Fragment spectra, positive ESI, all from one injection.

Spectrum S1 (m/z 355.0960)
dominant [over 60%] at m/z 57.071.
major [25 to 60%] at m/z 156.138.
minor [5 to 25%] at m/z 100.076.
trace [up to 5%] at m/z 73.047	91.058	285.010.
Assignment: Low-mass fragments fit 100.076 C5H10NO+, 57.071 C4H9+. RT 2296 s.

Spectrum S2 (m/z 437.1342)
dominant [over 60%] at m/z 203.076 [C12H13NS+•].
major [25 to 60%] at m/z 202.068 [C12H12NS+].
minor [5 to 25%] at m/z 171.104	188.053 [C11H10NS+]	235.066.
trace [up to 5%] at m/z 204.079	219.071.
Assignment: Ion C24H25N2O2S2+, likely [M+H]+ of C24H24N2O2S2; structure open. Estimated probability 0.78. RT 2288 s.
Structure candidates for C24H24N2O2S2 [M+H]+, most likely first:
- CN(C)c1cccc2c(SS(=O)(=O)c3cccc4c(N(C)C)cccc34)cccc12 (in silico): 0.15
- something else: 0.85

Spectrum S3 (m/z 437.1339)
dominant [over 60%] at m/z 203.076 [C12H13NS+•].
major [25 to 60%] at m/z 202.068 [C12H12NS+].
minor [5 to 25%] at m/z 171.104	188.053 [C11H10NS+]	235.066.
trace [up to 5%] at m/z 174.091	204.079	219.071	437.134 [C24H25N2O2S2+ (precursor)].
Assignment: Ion C24H25N2O2S2+, likely [M+H]+ of C24H24N2O2S2; structure open. Estimated probability 0.78. RT 2292 s.
Structure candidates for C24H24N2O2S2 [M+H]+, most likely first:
- CN(C)c1cccc2c(SS(=O)(=O)c3cccc4c(N(C)C)cccc34)cccc12 (in silico): 0.15
- something else: 0.85

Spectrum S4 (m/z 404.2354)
dominant [over 60%] at m/z 236.074 [C12H14NO2S+ (C10H20N2 lost)].
major [25 to 60%] at m/z 404.236 [C22H34N3O2S+ (precursor)].
minor [5 to 25%] at m/z 170.096 [C12H12N+]	171.104	174.091	203.094 [C12H13NO2+•]	221.050 [C11H11NO2S+•].
trace [up to 5%] at m/z 157.089	186.115	237.077.
Assignment: Ion C22H34N3O2S+, likely [M+H]+ of C22H33N3O2S; structure open. Estimated probability 0.81. RT 2297 s.
Structure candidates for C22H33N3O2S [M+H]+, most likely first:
- CCCCCCCCCC=NNS(=O)(=O)c1cccc2c(N(C)C)cccc12 (in silico): 0.16
- something else: 0.84

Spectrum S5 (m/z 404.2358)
dominant [over 60%] at m/z 236.074 [C12H14NO2S+ (C10H20N2 lost)].
major [25 to 60%] at m/z 171.104	404.236 [C22H34N3O2S+ (precursor)].
minor [5 to 25%] at m/z 170.096 [C12H12N+]	172.075	174.091	203.094	221.050 [C11H11NO2S+•]	237.077.
trace [up to 5%] at m/z 157.089.
Assignment: Ion C22H34N3O2S+, likely [M+H]+ of C22H33N3O2S; structure open. Estimated probability 0.81. RT 2289 s.
Structure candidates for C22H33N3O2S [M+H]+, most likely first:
- CCCCCCCCCC=NNS(=O)(=O)c1cccc2c(N(C)C)cccc12 (in silico): 0.16
- something else: 0.84

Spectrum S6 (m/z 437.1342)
dominant [over 60%] at m/z 203.076 [C12H13NS+•].
major [25 to 60%] at m/z 202.068 [C12H12NS+].
minor [5 to 25%] at m/z 171.104	188.053 [C11H10NS+]	204.079	235.066.
trace [up to 5%] at m/z 219.071.
Assignment: Ion C24H25N2O2S2+, likely [M+H]+ of C24H24N2O2S2; structure open. Estimated probability 0.78. RT 2290 s.
Structure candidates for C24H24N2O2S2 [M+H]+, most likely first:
- CN(C)c1cccc2c(SS(=O)(=O)c3cccc4c(N(C)C)cccc34)cccc12 (in silico): 0.15
- something else: 0.85

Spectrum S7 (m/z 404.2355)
dominant [over 60%] at m/z 236.074 [C12H14NO2S+ (C10H20N2 lost)].
major [25 to 60%] at m/z 404.237 [C22H34N3O2S+ (precursor)].
minor [5 to 25%] at m/z 170.096	171.104	174.091	203.094	221.050 [C11H11NO2S+•]	237.077.
trace [up to 5%] at m/z 172.075	186.115.
Assignment: Ion C22H34N3O2S+, likely [M+H]+ of C22H33N3O2S; structure open. Estimated probability 0.81. RT 2295 s.
Structure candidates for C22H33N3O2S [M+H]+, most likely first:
- CCCCCCCCCC=NNS(=O)(=O)c1cccc2c(N(C)C)cccc12 (in silico): 0.16
- something else: 0.84

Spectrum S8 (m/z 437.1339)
dominant [over 60%] at m/z 203.076 [C12H13NS+•].
major [25 to 60%] at m/z 202.068 [C12H12NS+].
minor [5 to 25%] at m/z 171.104	188.053 [C11H10NS+]	235.066.
trace [up to 5%] at m/z 204.079	219.071.
Assignment: Ion C24H25N2O2S2+, likely [M+H]+ of C24H24N2O2S2; structure open. Estimated probability 0.78. RT 2296 s.
Structure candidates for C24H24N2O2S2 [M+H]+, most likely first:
- CN(C)c1cccc2c(SS(=O)(=O)c3cccc4c(N(C)C)cccc34)cccc12 (in silico): 0.15
- something else: 0.85

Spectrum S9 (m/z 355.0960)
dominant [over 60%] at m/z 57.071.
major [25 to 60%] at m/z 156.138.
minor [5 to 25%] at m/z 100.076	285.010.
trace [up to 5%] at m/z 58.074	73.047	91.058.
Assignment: Low-mass fragments fit 100.076 C5H10NO+, 57.071 C4H9+. Ranked ion formulas (unconfirmed): C17H21Cl2N2O2+ (score 0.15, explains 69%). RT 2295 s.

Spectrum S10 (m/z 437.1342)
dominant [over 60%] at m/z 203.076 [C12H13NS+•].
major [25 to 60%] at m/z 202.068 [C12H12NS+].
minor [5 to 25%] at m/z 171.104	188.053 [C11H10NS+]	235.066.
trace [up to 5%] at m/z 204.079	219.071.
Assignment: Ion C24H25N2O2S2+, likely [M+H]+ of C24H24N2O2S2; structure open. Estimated probability 0.78. RT 2288 s.
Structure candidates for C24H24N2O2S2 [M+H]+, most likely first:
- CN(C)c1cccc2c(SS(=O)(=O)c3cccc4c(N(C)C)cccc34)cccc12 (in silico): 0.15
- something else: 0.85

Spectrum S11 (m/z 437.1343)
dominant [over 60%] at m/z 203.076 [C12H13NS+•].
major [25 to 60%] at m/z 202.068 [C12H12NS+].
minor [5 to 25%] at m/z 171.104	188.053 [C11H10NS+]	204.080	235.066 [C12H13NO2S+•].
trace [up to 5%] at m/z 219.071.
Assignment: Ion C24H25N2O2S2+, likely [M+H]+ of C24H24N2O2S2; structure open. Estimated probability 0.78. RT 2289 s.
Structure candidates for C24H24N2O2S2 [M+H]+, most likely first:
- CN(C)c1cccc2c(SS(=O)(=O)c3cccc4c(N(C)C)cccc34)cccc12 (in silico): 0.15
- something else: 0.85

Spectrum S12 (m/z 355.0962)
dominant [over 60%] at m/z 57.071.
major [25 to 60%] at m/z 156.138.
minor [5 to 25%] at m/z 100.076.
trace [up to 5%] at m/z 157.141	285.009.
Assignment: Low-mass fragments fit 100.076 C5H10NO+, 57.071 C4H9+. Ranked ion formulas (unconfirmed): C17H21Cl2N2O2+ (score 0.37, explains 78%); C11H19N2O11+ (score 0.08, explains 78%). RT 2288 s.

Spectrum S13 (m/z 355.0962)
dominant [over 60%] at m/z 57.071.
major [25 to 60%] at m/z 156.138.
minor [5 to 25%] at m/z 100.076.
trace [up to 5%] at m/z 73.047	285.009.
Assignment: Low-mass fragments fit 100.076 C5H10NO+, 57.071 C4H9+. RT 2289 s.

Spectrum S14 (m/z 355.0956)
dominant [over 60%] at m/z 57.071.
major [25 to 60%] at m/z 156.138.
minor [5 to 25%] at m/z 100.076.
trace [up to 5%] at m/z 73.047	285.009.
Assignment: Low-mass fragments fit 100.076 C5H10NO+, 57.071 C4H9+. Ranked ion formulas (unconfirmed): C15H19N2O6S+ (score 0.25, explains 78%). RT 2291 s.

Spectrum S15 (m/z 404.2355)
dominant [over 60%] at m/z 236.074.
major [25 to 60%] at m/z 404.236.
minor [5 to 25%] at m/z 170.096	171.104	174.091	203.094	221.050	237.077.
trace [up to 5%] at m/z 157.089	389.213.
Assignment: Ion C22H34N3O2S+, likely [M+H]+ of C22H33N3O2S; structure open. RT 2291 s.

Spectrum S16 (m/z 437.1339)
dominant [over 60%] at m/z 203.076 [C12H13NS+•].
major [25 to 60%] at m/z 202.068 [C12H12NS+].
minor [5 to 25%] at m/z 171.104	188.053 [C11H10NS+]	235.066.
trace [up to 5%] at m/z 204.080	219.071.
Assignment: Ion C24H25N2O2S2+, likely [M+H]+ of C24H24N2O2S2; structure open. Estimated probability 0.78. RT 2293 s.
Structure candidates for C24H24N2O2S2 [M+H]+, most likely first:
- CN(C)c1cccc2c(SS(=O)(=O)c3cccc4c(N(C)C)cccc34)cccc12 (in silico): 0.15
- something else: 0.85

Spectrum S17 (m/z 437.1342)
dominant [over 60%] at m/z 203.076 [C12H13NS+•].
major [25 to 60%] at m/z 202.068 [C12H12NS+].
minor [5 to 25%] at m/z 171.104	188.053 [C11H10NS+]	235.066.
trace [up to 5%] at m/z 204.079	219.071.
Assignment: Ion C24H25N2O2S2+, likely [M+H]+ of C24H24N2O2S2; structure open. Estimated probability 0.78. RT 2291 s.
Structure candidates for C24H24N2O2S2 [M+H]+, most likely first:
- CN(C)c1cccc2c(SS(=O)(=O)c3cccc4c(N(C)C)cccc34)cccc12 (in silico): 0.15
- something else: 0.85

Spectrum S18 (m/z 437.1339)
dominant [over 60%] at m/z 203.076 [C12H13NS+•].
major [25 to 60%] at m/z 202.068 [C12H12NS+].
minor [5 to 25%] at m/z 171.104	188.053 [C11H10NS+]	235.066.
trace [up to 5%] at m/z 204.079	219.071.
Assignment: Ion C24H25N2O2S2+, likely [M+H]+ of C24H24N2O2S2; structure open. Estimated probability 0.78. RT 2295 s.
Structure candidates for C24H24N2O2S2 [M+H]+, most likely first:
- CN(C)c1cccc2c(SS(=O)(=O)c3cccc4c(N(C)C)cccc34)cccc12 (in silico): 0.15
- something else: 0.85

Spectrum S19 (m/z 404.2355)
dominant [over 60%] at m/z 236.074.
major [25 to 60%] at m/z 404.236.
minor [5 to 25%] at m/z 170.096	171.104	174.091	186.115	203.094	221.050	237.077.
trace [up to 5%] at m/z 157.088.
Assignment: Ion C22H34N3O2S+, likely [M+H]+ of C22H33N3O2S; structure open. RT 2296 s.

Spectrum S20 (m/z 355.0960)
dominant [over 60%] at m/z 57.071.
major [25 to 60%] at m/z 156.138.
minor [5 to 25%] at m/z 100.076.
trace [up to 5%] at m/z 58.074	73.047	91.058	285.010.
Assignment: Low-mass fragments fit 100.076 C5H10NO+, 57.071 C4H9+. Ranked ion formulas (unconfirmed): C17H21Cl2N2O2+ (score 0.16, explains 70%). RT 2291 s.

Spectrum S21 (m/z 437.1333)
dominant [over 60%] at m/z 203.076 [C12H13NS+•].
major [25 to 60%] at m/z 202.068 [C12H12NS+].
minor [5 to 25%] at m/z 171.104	188.053 [C11H10NS+]	235.066.
trace [up to 5%] at m/z 204.080	219.071.
Assignment: Ion C24H25N2O2S2+, likely [M+H]+ of C24H24N2O2S2; structure open. Estimated probability 0.78. RT 2291 s.
Structure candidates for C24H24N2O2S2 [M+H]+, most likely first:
- CN(C)c1cccc2c(SS(=O)(=O)c3cccc4c(N(C)C)cccc34)cccc12 (in silico): 0.15
- something else: 0.85

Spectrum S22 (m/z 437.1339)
dominant [over 60%] at m/z 203.076 [C12H13NS+•].
major [25 to 60%] at m/z 202.068 [C12H12NS+].
minor [5 to 25%] at m/z 171.104	188.053 [C11H10NS+]	235.066.
trace [up to 5%] at m/z 174.091	204.079	219.071.
Assignment: Ion C24H25N2O2S2+, likely [M+H]+ of C24H24N2O2S2; structure open. Estimated probability 0.78. RT 2297 s.
Structure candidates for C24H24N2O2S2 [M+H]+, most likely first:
- CN(C)c1cccc2c(SS(=O)(=O)c3cccc4c(N(C)C)cccc34)cccc12 (in silico): 0.15
- something else: 0.85

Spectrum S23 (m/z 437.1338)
dominant [over 60%] at m/z 203.076 [C12H13NS+•].
major [25 to 60%] at m/z 202.068 [C12H12NS+].
minor [5 to 25%] at m/z 171.104	188.053 [C11H10NS+]	235.066.
trace [up to 5%] at m/z 204.079	219.071.
Assignment: Ion C24H25N2O2S2+, likely [M+H]+ of C24H24N2O2S2; structure open. Estimated probability 0.78. RT 2293 s.
Structure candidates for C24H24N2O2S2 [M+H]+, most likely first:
- CN(C)c1cccc2c(SS(=O)(=O)c3cccc4c(N(C)C)cccc34)cccc12 (in silico): 0.15
- something else: 0.85

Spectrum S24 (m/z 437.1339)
dominant [over 60%] at m/z 203.076 [C12H13NS+•].
major [25 to 60%] at m/z 202.068 [C12H12NS+].
minor [5 to 25%] at m/z 171.104	188.053 [C11H10NS+]	204.079	235.066.
trace [up to 5%] at m/z 174.091	219.071.
Assignment: Ion C24H25N2O2S2+, likely [M+H]+ of C24H24N2O2S2; structure open. Estimated probability 0.78. RT 2294 s.
Structure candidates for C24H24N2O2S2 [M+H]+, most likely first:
- CN(C)c1cccc2c(SS(=O)(=O)c3cccc4c(N(C)C)cccc34)cccc12 (in silico): 0.15
- something else: 0.85

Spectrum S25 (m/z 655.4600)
dominant [over 60%] at m/z 73.029 [C3H5O2+].
major [25 to 60%] at m/z 57.071 [C4H9+]	89.060 [C4H9O2+].
minor [5 to 25%] at m/z 71.086 [C5H11+]	73.065 [C4H9O+]	85.102 [C6H13+]	133.086 [C6H13O3+].
trace [up to 5%] at m/z 87.045 [C4H7O2+]	117.091 [C6H13O2+].
Assignment: Ion formula probably C33H67O12+. This ion alone may not settle the call. Estimated probability 0.80. RT 2291 s.

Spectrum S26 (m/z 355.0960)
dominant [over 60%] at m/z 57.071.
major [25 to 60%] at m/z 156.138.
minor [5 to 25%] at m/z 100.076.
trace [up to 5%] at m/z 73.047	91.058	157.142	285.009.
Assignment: Low-mass fragments fit 100.076 C5H10NO+, 57.071 C4H9+. Ranked ion formulas (unconfirmed): C17H21Cl2N2O2+ (score 0.16, explains 71%). RT 2293 s.

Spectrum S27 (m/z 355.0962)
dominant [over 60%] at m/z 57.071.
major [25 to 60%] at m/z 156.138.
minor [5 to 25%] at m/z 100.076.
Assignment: Low-mass fragments fit 100.076 C5H10NO+, 57.071 C4H9+. RT 2289 s.

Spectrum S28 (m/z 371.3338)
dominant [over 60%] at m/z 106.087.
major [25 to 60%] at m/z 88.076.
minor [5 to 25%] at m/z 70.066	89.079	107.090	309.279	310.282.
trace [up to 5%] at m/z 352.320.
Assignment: Likely the lipid FA 18:1 amide of diethanolamine (C22H43NO3, [M+H]+). What was isolated is the M+1 isotope of that ion. Estimated probability 0.84. RT 2297 s.

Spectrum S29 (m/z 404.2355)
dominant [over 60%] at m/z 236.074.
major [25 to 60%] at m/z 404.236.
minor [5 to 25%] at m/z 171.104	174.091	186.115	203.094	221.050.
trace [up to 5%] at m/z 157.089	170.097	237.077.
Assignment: Ion C22H34N3O2S+, likely [M+H]+ of C22H33N3O2S; structure open. RT 2294 s.

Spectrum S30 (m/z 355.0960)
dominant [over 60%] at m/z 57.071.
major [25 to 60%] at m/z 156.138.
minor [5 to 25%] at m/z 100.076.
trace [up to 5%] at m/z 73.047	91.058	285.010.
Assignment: Low-mass fragments fit 100.076 C5H10NO+, 57.071 C4H9+. Ranked ion formulas (unconfirmed): C17H21Cl2N2O2+ (score 0.16, explains 72%). RT 2292 s.

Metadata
Source given for the study: environmental samples
Material: fracking fluid
Method: carbonyl derivatization
Title: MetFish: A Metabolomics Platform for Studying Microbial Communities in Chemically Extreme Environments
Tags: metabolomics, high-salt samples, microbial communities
